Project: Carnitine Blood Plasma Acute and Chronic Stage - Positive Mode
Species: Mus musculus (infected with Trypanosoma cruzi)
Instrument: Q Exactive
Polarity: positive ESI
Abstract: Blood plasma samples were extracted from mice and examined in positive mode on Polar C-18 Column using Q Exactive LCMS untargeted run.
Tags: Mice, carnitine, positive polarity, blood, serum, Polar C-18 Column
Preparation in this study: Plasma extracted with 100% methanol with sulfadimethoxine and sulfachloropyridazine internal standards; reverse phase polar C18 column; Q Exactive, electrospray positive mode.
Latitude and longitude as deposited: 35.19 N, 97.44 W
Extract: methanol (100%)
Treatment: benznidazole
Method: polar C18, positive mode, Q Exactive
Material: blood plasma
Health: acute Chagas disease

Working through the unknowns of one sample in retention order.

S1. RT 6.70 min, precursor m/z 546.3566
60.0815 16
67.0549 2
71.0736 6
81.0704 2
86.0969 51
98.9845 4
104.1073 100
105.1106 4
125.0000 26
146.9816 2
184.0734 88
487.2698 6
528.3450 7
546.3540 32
A weak lead: LPC 20:3, C28H52NO7P, [M+H]+.
Peak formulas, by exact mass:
  546.3540: C28H53NO7P+ precursor
  528.3450: C28H51NO6P+ (H2O lost)
  184.0734: C5H15NO4P+
  125.0000: C2H6O4P+
  104.1073: C5H14NO+
  98.9845: H4O4P+
  86.0969: C5H12N+
  60.0815: C3H10N+

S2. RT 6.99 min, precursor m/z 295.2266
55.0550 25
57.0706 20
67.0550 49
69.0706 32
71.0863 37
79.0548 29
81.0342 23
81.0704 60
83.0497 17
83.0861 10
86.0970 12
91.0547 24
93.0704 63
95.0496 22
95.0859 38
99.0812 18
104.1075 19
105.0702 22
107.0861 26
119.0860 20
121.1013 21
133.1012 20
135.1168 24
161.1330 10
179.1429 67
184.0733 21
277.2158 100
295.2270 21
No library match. No confident formula. Losses from the precursor: H2O to 277.2158. Fragments with one fitting formula: 161.1330 C12H17+, 135.1168 C10H15+, 133.1012 C10H13+, 121.1013 C9H13+, 119.0860 C9H11+, 107.0861 C8H11+, 105.0702 C8H9+, 104.1075 C5H14NO+, 99.0812 C6H11O+, 95.0859 C7H11+, 95.0496 C6H7O+, 93.0704 C7H9+, 91.0547 C7H7+, 86.0970 C5H12N+, 83.0861 C6H11+, 83.0497 C5H7O+, 81.0704 C6H9+, 81.0342 C5H5O+, 79.0548 C6H7+, 71.0863 C5H11+, 69.0706 C5H9+, 67.0550 C5H7+, 57.0706 C4H9+, 55.0550 C4H7+.

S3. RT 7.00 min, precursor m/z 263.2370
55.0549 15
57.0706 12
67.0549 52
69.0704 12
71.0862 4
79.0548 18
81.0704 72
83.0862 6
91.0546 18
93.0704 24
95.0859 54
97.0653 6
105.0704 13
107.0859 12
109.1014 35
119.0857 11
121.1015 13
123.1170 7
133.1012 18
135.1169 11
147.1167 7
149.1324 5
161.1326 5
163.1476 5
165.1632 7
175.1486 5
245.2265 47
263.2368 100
Ion formula C18H31O+; adduct and structure open. Likely class: Fatty Acyls.
Peak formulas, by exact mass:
  263.2368: C18H31O+ precursor
  245.2265: C18H29+ (H2O lost)
  175.1486: C13H19+ (C5H12O lost)
  161.1326: C12H17+ (C6H14O lost)
  149.1324: C11H17+ (C7H14O lost)
  147.1167: C11H15+ (C7H16O lost)
  135.1169: C10H15+ (C8H16O lost)
  133.1012: C10H13+ (C8H18O lost)
  123.1170: C9H15+ (C9H16O lost)
  121.1015: C9H13+ (C9H18O lost)
  119.0857: C9H11+ (C9H20O lost)
  109.1014: C8H13+ (C10H18O lost)
  107.0859: C8H11+ (C10H20O lost)
  105.0704: C8H9+ (C10H22O lost)
  97.0653: C6H9O+ (C12H22 lost)
  95.0859: C7H11+ (C11H20O lost)
  93.0704: C7H9+ (C11H22O lost)
  91.0546: C7H7+ (C11H24O lost)
  83.0862: C6H11+ (C12H20O lost)
  81.0704: C6H9+ (C12H22O lost)
  79.0548: C6H7+ (C12H24O lost)
  71.0862: C5H11+ (C13H20O lost)
  69.0704: C5H9+ (C13H22O lost)
  67.0549: C5H7+ (C13H24O lost)
  57.0706: C4H9+
  55.0549: C4H7+

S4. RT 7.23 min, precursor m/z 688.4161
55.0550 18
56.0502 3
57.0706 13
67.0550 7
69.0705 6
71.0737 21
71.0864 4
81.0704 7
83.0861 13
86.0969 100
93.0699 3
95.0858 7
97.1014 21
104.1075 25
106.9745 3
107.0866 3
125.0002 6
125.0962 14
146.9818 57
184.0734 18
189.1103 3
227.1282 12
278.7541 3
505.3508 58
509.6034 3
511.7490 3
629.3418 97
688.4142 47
Probably PC 25:1;O2, C33H64NO10P, as [M+Na]+.
Peak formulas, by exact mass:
  688.4142: C33H64NNaO10P+ precursor
  629.3418: C30H55NaO10P+ (C3H9N lost)
  505.3508: C28H50NaO6+ (C5H14NO4P lost)
  227.1282: C12H19O4+
  146.9818: C2H5NaO4P+
  125.0962: C8H13O+
  104.1075: C5H14NO+
  97.1014: C7H13+
  95.0858: C7H11+
  86.0969: C5H12N+
  83.0861: C6H11+
  81.0704: C6H9+
  71.0864: C5H11+
  69.0705: C5H9+
  67.0550: C5H7+
  57.0706: C4H9+
  55.0550: C4H7+

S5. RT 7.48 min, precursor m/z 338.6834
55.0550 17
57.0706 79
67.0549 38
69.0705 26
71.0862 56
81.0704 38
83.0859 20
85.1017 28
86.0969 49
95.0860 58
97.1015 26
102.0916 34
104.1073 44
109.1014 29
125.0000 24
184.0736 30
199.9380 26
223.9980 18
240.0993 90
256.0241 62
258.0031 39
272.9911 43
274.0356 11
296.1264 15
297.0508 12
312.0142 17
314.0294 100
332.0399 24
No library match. No confident formula. Fragments with one fitting formula: 109.1014 C8H13+, 104.1073 C5H14NO+, 102.0916 C5H12NO+, 97.1015 C7H13+, 95.0860 C7H11+, 86.0969 C5H12N+, 85.1017 C6H13+, 83.0859 C6H11+, 81.0704 C6H9+, 71.0862 C5H11+, 69.0705 C5H9+, 67.0549 C5H7+, 57.0706 C4H9+, 55.0550 C4H7+.

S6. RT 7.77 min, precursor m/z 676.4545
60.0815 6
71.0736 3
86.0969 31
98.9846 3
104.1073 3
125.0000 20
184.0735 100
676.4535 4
Tentative composition C35H67NO9P+.
Peak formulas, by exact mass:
  676.4535: C35H67NO9P+ precursor
  184.0735: C5H15NO4P+
  125.0000: C2H6O4P+
  86.0969: C5H12N+
  60.0815: C3H10N+

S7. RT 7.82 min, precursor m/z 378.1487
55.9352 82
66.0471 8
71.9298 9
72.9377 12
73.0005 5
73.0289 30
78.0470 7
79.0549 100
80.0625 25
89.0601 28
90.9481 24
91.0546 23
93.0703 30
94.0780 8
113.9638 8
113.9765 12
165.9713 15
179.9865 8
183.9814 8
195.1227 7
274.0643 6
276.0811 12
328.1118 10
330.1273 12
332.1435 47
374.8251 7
Likely iron adduct ion: FeC16H33NO3Cl+.

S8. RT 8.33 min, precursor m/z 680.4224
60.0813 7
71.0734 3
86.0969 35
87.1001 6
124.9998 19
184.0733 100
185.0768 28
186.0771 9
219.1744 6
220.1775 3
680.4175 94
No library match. No confident formula. Fragments with one fitting formula: 86.0969 C5H12N+, 60.0813 C3H10N+.
